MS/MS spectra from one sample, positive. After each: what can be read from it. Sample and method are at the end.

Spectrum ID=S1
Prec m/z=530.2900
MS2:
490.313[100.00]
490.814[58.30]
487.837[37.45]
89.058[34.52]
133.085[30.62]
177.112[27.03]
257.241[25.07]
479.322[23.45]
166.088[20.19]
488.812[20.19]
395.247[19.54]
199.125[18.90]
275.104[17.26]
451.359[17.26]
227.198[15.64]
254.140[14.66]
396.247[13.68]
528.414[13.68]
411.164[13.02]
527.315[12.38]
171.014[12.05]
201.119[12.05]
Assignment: Formula: undetermined. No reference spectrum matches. Retention time: 344 s.

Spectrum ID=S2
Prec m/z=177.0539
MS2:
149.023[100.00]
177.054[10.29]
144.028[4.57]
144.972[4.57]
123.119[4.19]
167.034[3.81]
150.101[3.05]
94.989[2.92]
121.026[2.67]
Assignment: Losses from the precursor: C2H4 to 149.023. Tentative formulas, best first: C8H11F2S+ (score 0.56, explains 43%); C10H9O3+ (score 0.44, explains 43%). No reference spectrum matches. Retention time: 349 s.

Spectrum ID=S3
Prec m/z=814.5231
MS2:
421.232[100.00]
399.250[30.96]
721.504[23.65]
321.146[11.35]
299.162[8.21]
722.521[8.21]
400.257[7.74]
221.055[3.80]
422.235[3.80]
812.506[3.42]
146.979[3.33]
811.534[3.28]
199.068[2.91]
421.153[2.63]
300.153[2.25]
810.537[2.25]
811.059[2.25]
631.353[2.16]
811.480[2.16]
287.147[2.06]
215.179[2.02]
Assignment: Tentatively Tri(butoxyethyl)phosphate, CCCCOCCOP(=O)(OCCOCCCC)OCCOCCCC (C18H39O7P, [2M+NH4]+). Another ion of the same compound would help confirm this. Retention time: 367 s.
Peak assignments: 421.232: C20H38O7P+

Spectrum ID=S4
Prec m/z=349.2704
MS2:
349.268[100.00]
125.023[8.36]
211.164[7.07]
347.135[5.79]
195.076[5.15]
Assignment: Tentative composition C20H38NaO3+. Another ion of the same compound would help confirm this. Retention time: 466 s.

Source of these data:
Organism or sample type: Homo sapiens
Acquired on: maXis
Study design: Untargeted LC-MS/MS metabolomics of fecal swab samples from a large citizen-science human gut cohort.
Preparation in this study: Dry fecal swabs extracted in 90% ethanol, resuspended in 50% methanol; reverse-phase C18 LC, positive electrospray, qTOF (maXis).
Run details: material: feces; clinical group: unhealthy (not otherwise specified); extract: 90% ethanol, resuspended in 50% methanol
Dataset: AmericanGut3K dataset
Repository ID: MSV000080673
